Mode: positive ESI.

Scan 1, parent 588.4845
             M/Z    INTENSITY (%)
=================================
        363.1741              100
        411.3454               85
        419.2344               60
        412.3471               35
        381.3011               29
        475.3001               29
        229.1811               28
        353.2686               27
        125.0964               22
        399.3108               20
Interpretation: Tentative composition C33H66NO7+. Some main peaks are unassigned, so the spectrum may be mixed. tR 10.5 min.

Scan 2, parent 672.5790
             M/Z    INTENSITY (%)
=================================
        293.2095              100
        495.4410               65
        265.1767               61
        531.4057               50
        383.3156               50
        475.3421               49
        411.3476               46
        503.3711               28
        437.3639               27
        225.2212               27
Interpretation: No formula scored well. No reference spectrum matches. tR 12.0 min.

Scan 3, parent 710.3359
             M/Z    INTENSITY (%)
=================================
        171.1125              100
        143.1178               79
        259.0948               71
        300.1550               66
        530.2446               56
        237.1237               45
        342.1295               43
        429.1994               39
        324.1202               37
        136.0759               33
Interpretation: Small ions: 171.1125 C8H15N2O2+, 143.1178 C7H15N2O+, 136.0759 C8H10NO+. Possible markers: 136.0759 (tyrosine immonium). No formula scored well. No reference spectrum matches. tR 3.1 min.

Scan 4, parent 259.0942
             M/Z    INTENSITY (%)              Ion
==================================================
        133.0648              100 C9H9O+ (loss of C4H7NaO3)
        135.0794               39 C9H11O+ (loss of C4H5NaO3)
        107.0494               29 C7H7O+ (loss of C6H9NaO3)
        134.0691               15
        105.0687               13 C8H9+ (loss of C5H7NaO4)
        131.0466                4
        136.0834                3
Interpretation: Ion C13H16NaO4+, likely [M+Na]+ of C13H16O4; structure open. This ion alone may not settle the call. Confidence 0.81. tR 5.9 min.

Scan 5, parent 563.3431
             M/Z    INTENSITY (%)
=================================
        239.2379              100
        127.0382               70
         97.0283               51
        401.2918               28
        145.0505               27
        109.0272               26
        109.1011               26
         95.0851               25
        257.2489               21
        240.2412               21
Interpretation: Neutral losses: C12H20O10 to 239.2379. Small ions: 145.0505 C7H5N4+, 109.1011 C8H13+, 97.0283 C5H5O2+, 95.0851 C7H11+. No formula scored well. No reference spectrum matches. tR 7.2 min.

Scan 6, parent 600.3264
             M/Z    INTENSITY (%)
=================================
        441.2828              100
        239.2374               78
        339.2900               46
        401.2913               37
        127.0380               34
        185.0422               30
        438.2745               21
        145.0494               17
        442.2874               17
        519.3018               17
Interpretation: Small ions: 145.0494 C6H9O4+. No formula scored well. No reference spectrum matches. tR 6.9 min.

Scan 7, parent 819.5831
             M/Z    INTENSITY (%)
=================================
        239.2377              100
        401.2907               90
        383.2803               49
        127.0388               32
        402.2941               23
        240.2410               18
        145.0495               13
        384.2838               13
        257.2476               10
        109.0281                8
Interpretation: Ion formula C44H83O13+; adduct and structure open. tR 7.1 min.

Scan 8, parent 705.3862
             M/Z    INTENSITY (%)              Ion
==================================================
        479.3730              100      C29H51O5+
        480.3737               27
        297.2041               22    C15H30NaO4+
        705.3848               16 C33H62NaO12S+ (precursor)
        523.2204               10 C23H39O11S+ (loss of C10H23NaO)
        481.3783                5
        257.2094                5
        298.2080                4
        577.5221                4
        521.3834                3
Interpretation: A weak lead: SQDG 24:0, C33H62O12S, [M+Na]+. Confidence 0.56. tR 9.0 min.

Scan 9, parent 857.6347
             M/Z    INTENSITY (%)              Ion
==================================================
        267.2688              100       C18H35O+
        429.3220               68      C24H45O6+
        411.3113               40      C24H43O5+
        127.0387               36        C6H7O3+
        268.2722               22
        430.3254               18
        145.0494               16        C6H9O4+
        412.3146               11
        285.2792               11      C18H37O2+
        109.0280                9        C6H5O2+
Interpretation: Tentative composition C48H89O12+. Confidence 0.83. tR 7.8 min.

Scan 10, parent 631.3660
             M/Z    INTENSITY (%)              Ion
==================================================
        631.3665              100 C30H56NaO12+ (precursor)
        469.3147               36
        470.3185                8
        466.3066                7
        451.3035                6 C24H44NaO6+ (loss of C6H12O6)
        466.8087                4
        203.0529                3     C6H12NaO6+
        547.3328                3
        485.2788                3
        267.2690                3
Interpretation: Ion C30H56NaO12+, likely [M+Na]+ of C30H56O12; structure open. Confidence 0.82. tR 7.5 min.

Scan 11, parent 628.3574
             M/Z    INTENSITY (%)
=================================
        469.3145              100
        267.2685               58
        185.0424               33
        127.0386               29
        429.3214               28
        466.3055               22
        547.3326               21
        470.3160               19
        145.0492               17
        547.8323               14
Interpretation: Small ions: 127.0386 C6H7O3+. No formula scored well. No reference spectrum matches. tR 7.6 min.

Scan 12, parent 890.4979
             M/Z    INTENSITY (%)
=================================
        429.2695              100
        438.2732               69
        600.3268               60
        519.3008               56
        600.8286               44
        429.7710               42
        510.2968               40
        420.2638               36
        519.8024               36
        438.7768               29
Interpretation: No formula scored well. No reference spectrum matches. tR 7.2 min.

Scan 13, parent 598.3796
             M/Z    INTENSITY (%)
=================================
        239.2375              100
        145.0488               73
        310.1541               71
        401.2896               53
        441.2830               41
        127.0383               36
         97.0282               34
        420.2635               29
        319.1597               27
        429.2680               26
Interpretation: Ion C28H56NO12+, likely [M+NH4]+ of C28H52O12; structure open. tR 7.2 min.

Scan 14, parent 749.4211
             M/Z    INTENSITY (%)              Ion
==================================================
        283.0192              100    C6H13NaO9P+
        467.4103               27      C29H55O4+
        747.4962               23
        749.4237               22 C35H67NaO13P+ (precursor)
        148.9969               19     C2H7NaO4P+
        621.4807               11
        468.4120                9
        284.0197                7
        622.4853                6
        184.0731                5
Interpretation: Ion C35H67NaO13P+, likely [M+Na]+ of C35H67O13P; structure open. Class: Glycerophospholipids. Confidence 0.78. tR 9.5 min.

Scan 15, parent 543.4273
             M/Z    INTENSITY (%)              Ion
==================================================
        383.3165              100 C23H43O4+ (loss of C8H16O3)
        201.1485               40      C11H21O3+
        381.3019               39
        127.1115               37        C8H15O+
        325.2367               36      C19H33O4+
        257.2115               34      C15H29O3+
        384.3185               27
        375.2120               24
        183.1743               23       C12H23O+
        199.1324               14      C11H19O3+
Interpretation: Tentative composition C31H59O7+. tR 10.0 min.

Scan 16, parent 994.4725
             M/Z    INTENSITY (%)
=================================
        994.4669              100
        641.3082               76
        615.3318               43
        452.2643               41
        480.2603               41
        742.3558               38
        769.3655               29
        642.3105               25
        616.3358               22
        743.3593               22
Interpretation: No formula scored well. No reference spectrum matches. tR 4.6 min.

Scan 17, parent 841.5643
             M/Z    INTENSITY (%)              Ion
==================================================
        841.5648              100 C44H82NaO13+ (precursor)
        423.2725               30
        441.2830               30
        424.2777                8
        442.2854                6
        469.3130                1    C24H46NaO7+
        413.2518                1
        395.2423                1
        451.2968                1
        443.2909                1
Interpretation: Tentative composition C44H82NaO13+. Class: Saccharolipids. Confidence 0.62. tR 11.1 min.
Candidates for C44H82O13 [M+Na]+, with the chance of each: CCCCCCCCCCCCCCCC(=O)OCC1OC(OC2(COC(=O)CCCCCCCCCCCCCCC)OC(CO)C(O)C2O)C(O)C(O)C1O 0.07; CCCCCCCC(CCCCCCC)C(=O)OCC1OC(OC2OC(COC(=O)C(CCCCCCC)CCCCCCC)C(O)C(O)C2O)C(O)C(O)C1O 0.06; CCCCCCCCCCCCCCCC(=O)OCC1OC(OC2(CO)OC(CO)C(O)C2OC(=O)CCCCCCCCCCCCCCC)C(O)C(O)C1O 0.03; not listed 0.84

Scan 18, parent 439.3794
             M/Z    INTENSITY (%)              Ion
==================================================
        439.3789              100 C27H51O4+ (precursor)
        183.1752               58
         95.0853               44         C7H11+
        109.1011               43         C8H13+
         85.1009               19         C6H13+
         81.0688               13          C6H9+
        123.1164               11         C9H15+
        155.1416               10
         71.0851               10         C5H11+
         83.0847                7         C6H11+
Interpretation: Ion formula C27H51O4+; adduct and structure open. Confidence 0.99. tR 10.4 min.

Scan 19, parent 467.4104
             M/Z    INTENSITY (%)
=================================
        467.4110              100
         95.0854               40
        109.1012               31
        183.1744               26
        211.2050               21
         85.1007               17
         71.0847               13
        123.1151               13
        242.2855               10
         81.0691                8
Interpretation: Candidate ion formulas, none certain: C29H55O4+ (score 0.82, explains 48%). If right, neutral C29H54O4, [M+H]+. If C29H55O4+: fragments: 211.2050 C14H27O+, 183.1744 C12H23O+, 109.1012 C8H13+, 95.0854 C7H11+, 85.1007 C6H13+, 81.0691 C6H9+, 71.0847 C5H11+. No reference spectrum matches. tR 10.9 min.

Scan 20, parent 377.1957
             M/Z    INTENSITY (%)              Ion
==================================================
        135.0802              100        C9H11O+
        209.1185               44
        136.0844               17
        107.0463                9
        210.1175                5
        161.0943                5
Interpretation: Tentative composition C21H29O6+. This scan alone may not settle the call. Confidence 0.52. tR 4.8 min.
Candidates for C21H28O6 [M+H]+, with the chance of each: Octahydrocurcumin, COc1cc(CCC(O)CC(O)CCc2ccc(O)c(OC)c2)ccc1O 0.36; not listed 0.64

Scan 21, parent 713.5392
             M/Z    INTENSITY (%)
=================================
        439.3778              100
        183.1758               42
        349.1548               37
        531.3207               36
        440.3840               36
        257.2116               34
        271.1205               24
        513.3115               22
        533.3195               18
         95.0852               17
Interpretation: Small ions: 95.0852 C7H11+. No formula scored well. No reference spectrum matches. tR 10.4 min.

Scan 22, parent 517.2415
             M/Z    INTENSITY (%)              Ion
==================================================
        257.2111              100      C15H29O3+
        258.2148               20
        155.0107               13       C3H8O5P+
        183.1763                7
         98.9845                4
Interpretation: A weak lead: LPI 12:0, C21H41O12P, [M+H]+. Confidence 0.67. tR 5.6 min.

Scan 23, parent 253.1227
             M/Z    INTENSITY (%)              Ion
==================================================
        133.0648              100 C9H9O+ (loss of C8H8O)
        195.0801               24 C14H11O+ (loss of C3H6O)
        105.0682               21
        223.0745               18 C15H11O2+ (loss of C2H6)
        238.0975               17     C16H14O2+•
        134.0686               14
        210.1029               12      C15H14O+•
        167.0872                7
        181.0627                7
        209.0968                6 C15H13O+ (loss of C2H4O)
Interpretation: Ion C17H17O2+, likely [M+H]+ of C17H16O2; structure open. Confidence 0.81. tR 6.2 min.
Candidates for C17H16O2 [M+H]+, with the chance of each: nyasol, C=CC(C=Cc1ccc(O)cc1)c1ccc(O)cc1 0.12; not listed 0.88

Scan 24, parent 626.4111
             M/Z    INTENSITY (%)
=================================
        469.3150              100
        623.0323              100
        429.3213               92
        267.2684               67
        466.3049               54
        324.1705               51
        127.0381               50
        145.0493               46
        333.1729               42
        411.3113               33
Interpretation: Ion formula C30H60NO12+; adduct and structure open. tR 7.7 min.

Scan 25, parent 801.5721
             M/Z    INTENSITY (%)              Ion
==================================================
        127.0387              100        C6H7O3+
        239.2374               88       C16H31O+
        109.0283               70        C6H5O2+
        383.2802               40      C22H39O5+
        401.2911               28
        181.0495               21        C9H9O4+
        235.0595               18      C12H11O5+
        193.0497               17       C10H9O4+
        145.0493               16        C6H9O4+
        509.3117               16
Interpretation: Tentative composition C44H81O12+. Confidence 0.76. tR 7.2 min.

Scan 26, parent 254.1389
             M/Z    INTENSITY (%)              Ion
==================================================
        133.0642              100 C9H9O+ (loss of C4H11NO3)
        135.0806               37 C9H11O+ (loss of C4H9NO3)
        107.0485               19 C7H7O+ (loss of C6H13NO3)
        105.0694               11 C8H9+ (loss of C5H11NO4)
        134.0689                7
        108.0516                4
        136.0815                3
Interpretation: Ion C13H20NO4+, likely [M+NH4]+ of C13H16O4; structure open. Confidence 0.87. tR 5.9 min.
Candidates for C13H16O4 [M+NH4]+, with the chance of each: Dihydrogalangal acetate, CCC(OC(C)=O)c1ccc(OC(C)=O)cc1 0.17; not listed 0.83

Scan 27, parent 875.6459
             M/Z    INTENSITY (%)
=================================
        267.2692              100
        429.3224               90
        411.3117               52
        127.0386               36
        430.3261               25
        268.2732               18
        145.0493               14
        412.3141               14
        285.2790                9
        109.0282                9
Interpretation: Ion formula C48H91O13+; adduct and structure open. tR 7.8 min.

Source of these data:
Source given for the study: food metagenome
MS platform: maXis
Extract: ethanol
Method: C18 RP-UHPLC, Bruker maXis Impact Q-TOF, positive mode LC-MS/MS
Material: food and beverage
Title: Global Foodomics dataset 3500
